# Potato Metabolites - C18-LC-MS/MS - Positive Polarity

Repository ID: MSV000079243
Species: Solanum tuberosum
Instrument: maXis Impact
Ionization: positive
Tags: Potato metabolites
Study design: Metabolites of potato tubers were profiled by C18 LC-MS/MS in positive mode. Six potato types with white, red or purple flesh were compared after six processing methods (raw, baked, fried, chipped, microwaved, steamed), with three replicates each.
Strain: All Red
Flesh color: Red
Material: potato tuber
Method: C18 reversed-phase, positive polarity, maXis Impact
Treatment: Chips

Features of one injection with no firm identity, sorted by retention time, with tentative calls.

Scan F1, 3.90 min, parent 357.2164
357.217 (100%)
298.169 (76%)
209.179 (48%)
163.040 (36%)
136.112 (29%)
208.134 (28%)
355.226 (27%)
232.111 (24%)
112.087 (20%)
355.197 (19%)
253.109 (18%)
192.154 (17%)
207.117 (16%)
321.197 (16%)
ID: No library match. Tentative formulas, best first: C21H29N2O3+ (56% of fragment height). Neutral losses: 2 H2O to 321.197. Small ions: 136.112 C9H14N+.

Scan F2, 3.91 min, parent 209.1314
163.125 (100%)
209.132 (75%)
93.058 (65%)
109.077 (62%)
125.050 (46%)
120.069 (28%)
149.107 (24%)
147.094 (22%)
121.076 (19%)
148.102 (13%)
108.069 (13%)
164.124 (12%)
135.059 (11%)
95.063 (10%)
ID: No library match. Formula: undetermined. Neutral losses: CH2O2 to 163.125.

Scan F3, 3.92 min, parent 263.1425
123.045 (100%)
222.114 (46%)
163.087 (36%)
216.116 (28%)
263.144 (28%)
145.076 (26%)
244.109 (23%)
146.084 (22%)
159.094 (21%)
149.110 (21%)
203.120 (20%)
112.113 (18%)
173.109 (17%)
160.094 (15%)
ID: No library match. Formula: undetermined. Neutral losses: C2H4O2 to 203.120. Small ions: 112.113 C7H14N+.

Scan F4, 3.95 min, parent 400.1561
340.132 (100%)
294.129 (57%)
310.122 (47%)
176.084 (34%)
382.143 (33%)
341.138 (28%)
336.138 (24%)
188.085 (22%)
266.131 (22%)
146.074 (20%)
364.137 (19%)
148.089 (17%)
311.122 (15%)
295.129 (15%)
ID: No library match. Formula: undetermined. Neutral losses: H2O to 382.143, 2 H2O to 364.137, CH2O2 + H2O to 336.138.

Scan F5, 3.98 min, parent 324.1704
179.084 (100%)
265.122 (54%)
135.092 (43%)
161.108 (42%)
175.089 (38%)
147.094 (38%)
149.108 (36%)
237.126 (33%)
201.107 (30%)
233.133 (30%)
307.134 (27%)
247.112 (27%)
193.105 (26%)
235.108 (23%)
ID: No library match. Formula: undetermined.

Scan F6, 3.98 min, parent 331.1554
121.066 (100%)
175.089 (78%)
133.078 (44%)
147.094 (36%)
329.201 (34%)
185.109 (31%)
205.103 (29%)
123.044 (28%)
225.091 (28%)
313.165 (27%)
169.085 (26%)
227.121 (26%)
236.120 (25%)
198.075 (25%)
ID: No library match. Formula: undetermined.

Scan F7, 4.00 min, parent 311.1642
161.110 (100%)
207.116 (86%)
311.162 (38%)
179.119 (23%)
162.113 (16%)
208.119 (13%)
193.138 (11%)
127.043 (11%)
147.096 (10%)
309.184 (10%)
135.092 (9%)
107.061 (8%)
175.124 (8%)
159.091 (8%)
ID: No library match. Formula: undetermined. Small ions: 159.091 C10H11N2+.

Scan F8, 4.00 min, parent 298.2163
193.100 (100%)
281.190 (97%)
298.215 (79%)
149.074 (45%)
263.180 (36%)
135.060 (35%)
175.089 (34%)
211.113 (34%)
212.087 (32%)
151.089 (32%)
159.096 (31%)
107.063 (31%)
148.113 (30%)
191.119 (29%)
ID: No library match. Formula: undetermined. Neutral losses: NH3 to 281.190, H2O + NH3 to 263.180.

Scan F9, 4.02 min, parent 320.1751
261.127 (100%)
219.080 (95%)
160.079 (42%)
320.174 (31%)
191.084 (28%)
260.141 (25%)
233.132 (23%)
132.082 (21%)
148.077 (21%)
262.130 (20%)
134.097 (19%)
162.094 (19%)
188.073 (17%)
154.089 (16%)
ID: Reads as calcium adduct ion (CaC14H29N2O2Na+). Estimated probability 0.53.

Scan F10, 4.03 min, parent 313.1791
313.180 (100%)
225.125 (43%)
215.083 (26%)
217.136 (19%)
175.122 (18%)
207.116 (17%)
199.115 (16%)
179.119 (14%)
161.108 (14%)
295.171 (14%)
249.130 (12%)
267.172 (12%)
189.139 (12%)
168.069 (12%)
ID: Ion formula probably C20H25O3+. The call may need more than this one scan. Much of the strong signal is not assigned to this ion.

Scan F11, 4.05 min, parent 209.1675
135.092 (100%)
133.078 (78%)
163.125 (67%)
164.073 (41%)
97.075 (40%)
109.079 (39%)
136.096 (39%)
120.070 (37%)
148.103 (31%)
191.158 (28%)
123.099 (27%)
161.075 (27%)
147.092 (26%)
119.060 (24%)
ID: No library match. Formula: undetermined. Neutral losses: C2H6O to 163.125.

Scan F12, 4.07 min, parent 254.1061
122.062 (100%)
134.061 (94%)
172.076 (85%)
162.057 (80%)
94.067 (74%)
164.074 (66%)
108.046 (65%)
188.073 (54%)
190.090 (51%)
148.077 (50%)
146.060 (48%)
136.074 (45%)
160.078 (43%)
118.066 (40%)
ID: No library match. Formula: undetermined. Neutral losses: CH2O2 + H2O to 190.090.

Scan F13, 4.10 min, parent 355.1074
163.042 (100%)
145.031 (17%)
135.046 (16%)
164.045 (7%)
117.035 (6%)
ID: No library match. Tentative formulas, best first: C14H19N4O5S+ (96% of fragment height).

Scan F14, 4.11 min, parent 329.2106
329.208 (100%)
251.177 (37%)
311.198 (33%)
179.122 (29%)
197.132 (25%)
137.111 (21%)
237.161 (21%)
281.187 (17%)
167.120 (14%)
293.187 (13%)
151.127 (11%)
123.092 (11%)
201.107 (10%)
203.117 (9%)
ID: Ion formula probably C21H29O3+.

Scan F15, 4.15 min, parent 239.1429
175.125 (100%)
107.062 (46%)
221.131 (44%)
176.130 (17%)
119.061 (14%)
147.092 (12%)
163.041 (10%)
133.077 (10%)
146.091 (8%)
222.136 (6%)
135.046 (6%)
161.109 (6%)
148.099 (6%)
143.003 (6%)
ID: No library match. Formula: undetermined. Neutral losses: H2O to 221.131.

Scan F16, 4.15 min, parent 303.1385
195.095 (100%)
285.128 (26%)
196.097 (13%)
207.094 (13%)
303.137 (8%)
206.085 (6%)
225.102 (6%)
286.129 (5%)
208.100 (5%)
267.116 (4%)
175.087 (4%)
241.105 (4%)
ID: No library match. Tentative formulas, best first: C13H23N2O4S+ (79% of fragment height). Neutral losses: H2O to 285.128.

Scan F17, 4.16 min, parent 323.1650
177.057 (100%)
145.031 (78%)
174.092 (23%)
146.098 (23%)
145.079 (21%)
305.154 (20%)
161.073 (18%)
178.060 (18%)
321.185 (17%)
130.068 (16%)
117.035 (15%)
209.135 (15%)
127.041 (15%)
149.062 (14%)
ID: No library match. Formula: undetermined. Neutral losses: H2O to 305.154.

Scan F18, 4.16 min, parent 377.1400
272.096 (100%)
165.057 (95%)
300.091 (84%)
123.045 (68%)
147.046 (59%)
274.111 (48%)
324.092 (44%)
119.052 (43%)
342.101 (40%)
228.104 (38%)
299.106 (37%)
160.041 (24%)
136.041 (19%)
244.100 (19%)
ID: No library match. Formula: undetermined. Neutral losses: H2O + NH3 to 342.101. Small ions: 123.045 C7H7O2+.

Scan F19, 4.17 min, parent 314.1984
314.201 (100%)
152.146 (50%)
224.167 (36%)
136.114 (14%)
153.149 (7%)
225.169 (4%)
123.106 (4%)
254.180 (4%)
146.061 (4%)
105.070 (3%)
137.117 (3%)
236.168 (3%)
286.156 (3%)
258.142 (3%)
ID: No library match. Formula: undetermined. Neutral losses: C6H10O5 to 152.146. Small ions: 105.070 C8H9+.

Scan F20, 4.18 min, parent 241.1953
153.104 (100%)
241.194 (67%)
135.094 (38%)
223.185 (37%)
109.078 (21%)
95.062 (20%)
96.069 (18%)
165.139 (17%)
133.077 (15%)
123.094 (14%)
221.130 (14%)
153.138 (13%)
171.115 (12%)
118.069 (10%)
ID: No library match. Formula: undetermined. Neutral losses: H2O to 223.185.

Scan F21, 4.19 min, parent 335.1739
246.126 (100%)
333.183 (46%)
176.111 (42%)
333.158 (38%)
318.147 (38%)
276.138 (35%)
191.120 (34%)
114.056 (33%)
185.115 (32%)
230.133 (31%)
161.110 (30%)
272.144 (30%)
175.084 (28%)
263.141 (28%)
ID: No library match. Formula: undetermined. Neutral losses: NH3 to 318.147.

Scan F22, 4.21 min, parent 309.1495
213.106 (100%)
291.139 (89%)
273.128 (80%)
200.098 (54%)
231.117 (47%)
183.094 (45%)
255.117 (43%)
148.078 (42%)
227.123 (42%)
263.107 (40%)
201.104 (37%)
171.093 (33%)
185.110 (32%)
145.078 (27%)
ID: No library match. Formula: undetermined. Neutral losses: H2O to 291.139, 2 H2O to 273.128, C2H6O to 263.107, 3 H2O to 255.117.

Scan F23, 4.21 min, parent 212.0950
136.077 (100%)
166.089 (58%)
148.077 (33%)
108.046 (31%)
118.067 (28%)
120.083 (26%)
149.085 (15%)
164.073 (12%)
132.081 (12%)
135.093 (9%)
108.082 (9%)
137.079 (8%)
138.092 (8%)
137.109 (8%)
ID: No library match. Formula: undetermined. Neutral losses: CH2O2 to 166.089. Small ions: 132.081 C9H10N+.

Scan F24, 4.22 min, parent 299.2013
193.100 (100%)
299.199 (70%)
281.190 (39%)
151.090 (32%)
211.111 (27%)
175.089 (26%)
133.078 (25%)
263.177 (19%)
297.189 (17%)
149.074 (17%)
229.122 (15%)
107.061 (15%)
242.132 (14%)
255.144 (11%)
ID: Ion formula probably C20H27O2+. Much of the strong signal is not assigned to this ion.

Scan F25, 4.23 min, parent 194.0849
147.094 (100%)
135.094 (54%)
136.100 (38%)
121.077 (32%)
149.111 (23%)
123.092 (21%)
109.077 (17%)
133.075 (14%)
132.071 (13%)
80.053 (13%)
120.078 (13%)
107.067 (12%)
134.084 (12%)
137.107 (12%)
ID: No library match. Formula: undetermined.

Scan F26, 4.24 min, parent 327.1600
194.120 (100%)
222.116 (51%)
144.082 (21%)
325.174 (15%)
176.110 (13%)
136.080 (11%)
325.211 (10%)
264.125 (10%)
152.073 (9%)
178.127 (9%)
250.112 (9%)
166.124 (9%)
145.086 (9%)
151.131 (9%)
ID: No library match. Formula: undetermined.

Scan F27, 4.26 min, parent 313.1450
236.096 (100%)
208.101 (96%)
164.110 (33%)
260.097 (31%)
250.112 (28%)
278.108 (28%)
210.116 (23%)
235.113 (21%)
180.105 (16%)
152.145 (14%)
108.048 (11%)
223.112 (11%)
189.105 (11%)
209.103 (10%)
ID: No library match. Formula: undetermined. Neutral losses: H2O + NH3 to 278.108.

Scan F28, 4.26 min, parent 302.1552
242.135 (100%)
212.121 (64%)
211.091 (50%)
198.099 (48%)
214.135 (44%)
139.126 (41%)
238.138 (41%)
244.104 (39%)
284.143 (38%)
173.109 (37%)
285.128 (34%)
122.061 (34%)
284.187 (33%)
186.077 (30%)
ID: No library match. Tentative formulas, best first: C13H24N3O3S+ (54% of fragment height). Neutral losses: H2O to 284.143, C2H4O2 to 242.135, CH2O2 + H2O to 238.138, C3H9NO2 to 211.091.

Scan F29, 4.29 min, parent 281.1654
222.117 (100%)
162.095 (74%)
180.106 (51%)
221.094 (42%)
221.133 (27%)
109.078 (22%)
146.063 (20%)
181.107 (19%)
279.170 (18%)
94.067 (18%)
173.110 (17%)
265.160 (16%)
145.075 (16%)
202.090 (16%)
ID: Ion formula probably C18H21N2O+. Much of the strong signal is not assigned to this ion.
